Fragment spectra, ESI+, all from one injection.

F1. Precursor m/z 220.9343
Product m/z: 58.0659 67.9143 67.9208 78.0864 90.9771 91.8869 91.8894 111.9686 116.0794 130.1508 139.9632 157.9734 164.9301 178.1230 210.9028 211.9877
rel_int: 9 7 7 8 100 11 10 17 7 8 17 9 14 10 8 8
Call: Reads as inorganic or metal-containing ion. tR 5.2 min.

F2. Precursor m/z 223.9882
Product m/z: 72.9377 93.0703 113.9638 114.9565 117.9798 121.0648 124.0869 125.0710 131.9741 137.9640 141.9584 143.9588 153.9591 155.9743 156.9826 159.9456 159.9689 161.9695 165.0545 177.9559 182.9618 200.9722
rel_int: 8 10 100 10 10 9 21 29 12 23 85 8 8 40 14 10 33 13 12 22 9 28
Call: Reads as inorganic or metal-containing ion. tR 5.3 min.

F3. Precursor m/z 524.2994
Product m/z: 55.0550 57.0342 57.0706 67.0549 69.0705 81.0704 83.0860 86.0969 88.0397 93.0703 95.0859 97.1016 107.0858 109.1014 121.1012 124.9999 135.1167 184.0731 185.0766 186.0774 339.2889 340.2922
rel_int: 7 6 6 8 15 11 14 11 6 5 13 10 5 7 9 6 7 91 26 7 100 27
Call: Likely formula C24H46NO9P ([M+H]+, ion C24H47NO9P+). Likely class: Glycerophospholipids. tR 5.3 min.
Assigned peaks: 339.2889 C21H39O3+; 184.0731 C5H15NO4P+; 135.1167 C10H15+; 124.9999 C2H6O4P+; 121.1012 C9H13+; 109.1014 C8H13+; 107.0858 C8H11+; 97.1016 C7H13+; 95.0859 C7H11+; 93.0703 C7H9+; 88.0397 C3H6NO2+; 86.0969 C5H12N+; 83.0860 C6H11+; 81.0704 C6H9+; 69.0705 C5H9+; 67.0549 C5H7+; 57.0706 C4H9+; 57.0342 C3H5O+; 55.0550 C4H7+

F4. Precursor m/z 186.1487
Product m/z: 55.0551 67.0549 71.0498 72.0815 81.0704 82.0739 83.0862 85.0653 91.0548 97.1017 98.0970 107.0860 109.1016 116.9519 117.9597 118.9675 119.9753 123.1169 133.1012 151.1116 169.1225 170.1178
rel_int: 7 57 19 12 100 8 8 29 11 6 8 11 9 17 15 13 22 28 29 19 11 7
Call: Likely formula C10H16O2 ([M+NH4]+, ion C10H20NO2+). tR 5.3 min.
Assigned peaks: 170.1178 C9H16NO2+ loss of CH4; 169.1225 C10H17O2+ loss of NH3; 151.1116 C10H15O+ loss of H2O + NH3; 133.1012 C10H13+ loss of 2 H2O + NH3; 123.1169 C9H15+ loss of CH5NO2; 109.1016 C8H13+ loss of C2H7NO2; 107.0860 C8H11+ loss of C2H9NO2; 97.1017 C7H13+ loss of C3H7NO2; 91.0548 C7H7+ loss of C3H13NO2; 85.0653 C5H9O+; 83.0862 C6H11+; 81.0704 C6H9+; 71.0498 C4H7O+; 67.0549 C5H7+; 55.0551 C4H7+

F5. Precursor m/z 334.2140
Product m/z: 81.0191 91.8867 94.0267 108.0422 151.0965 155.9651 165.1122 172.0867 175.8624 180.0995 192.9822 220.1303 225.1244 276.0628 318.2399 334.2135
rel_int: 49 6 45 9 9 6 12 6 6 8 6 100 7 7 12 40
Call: Tentative composition C18H33KNO2+. Another ion of the same compound would help confirm this. Some main peaks are unassigned, so the spectrum may be mixed. tR 5.3 min.

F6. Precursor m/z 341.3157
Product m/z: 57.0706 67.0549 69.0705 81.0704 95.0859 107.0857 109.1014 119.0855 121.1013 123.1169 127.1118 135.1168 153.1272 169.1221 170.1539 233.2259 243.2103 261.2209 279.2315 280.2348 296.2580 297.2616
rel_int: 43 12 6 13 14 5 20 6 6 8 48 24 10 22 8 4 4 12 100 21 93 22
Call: Tentative composition C20H41N2O2+. tR 5.3 min.
Assigned peaks: 296.2580 C18H34NO2+ loss of C2H7N; 170.1539 C10H20NO+; 169.1221 C10H17O2+; 153.1272 C10H17O+; 135.1168 C10H15+; 127.1118 C8H15O+; 123.1169 C9H15+; 121.1013 C9H13+; 119.0855 C9H11+; 109.1014 C8H13+; 107.0857 C8H11+; 95.0859 C7H11+; 81.0704 C6H9+; 69.0705 C5H9+; 67.0549 C5H7+; 57.0706 C4H9+

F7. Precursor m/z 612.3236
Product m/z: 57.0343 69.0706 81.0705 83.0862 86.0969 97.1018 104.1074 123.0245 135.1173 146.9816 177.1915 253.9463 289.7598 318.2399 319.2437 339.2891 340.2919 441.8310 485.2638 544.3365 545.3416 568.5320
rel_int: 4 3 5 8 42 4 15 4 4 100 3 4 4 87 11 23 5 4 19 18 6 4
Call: Fragments with one fitting formula: 104.1074 C5H14NO+, 86.0969 C5H12N+. Often a marker: 86.0969 (leucine or isoleucine immonium); isomers are possible. tR 5.3 min.

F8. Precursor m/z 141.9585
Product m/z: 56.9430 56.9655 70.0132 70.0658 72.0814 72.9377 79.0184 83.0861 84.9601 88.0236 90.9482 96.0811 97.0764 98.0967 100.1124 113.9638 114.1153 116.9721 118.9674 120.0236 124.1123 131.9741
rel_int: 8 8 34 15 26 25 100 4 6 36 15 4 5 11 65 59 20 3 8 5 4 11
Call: Likely iron adduct ion: FeC3H4NO2+. A better scan would help confirm this. tR 5.4 min.

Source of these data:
Organism: Homo sapiens
Acquired on: Q Exactive
Study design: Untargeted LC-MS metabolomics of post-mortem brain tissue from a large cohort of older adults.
This injection: material: brain tissue
Title: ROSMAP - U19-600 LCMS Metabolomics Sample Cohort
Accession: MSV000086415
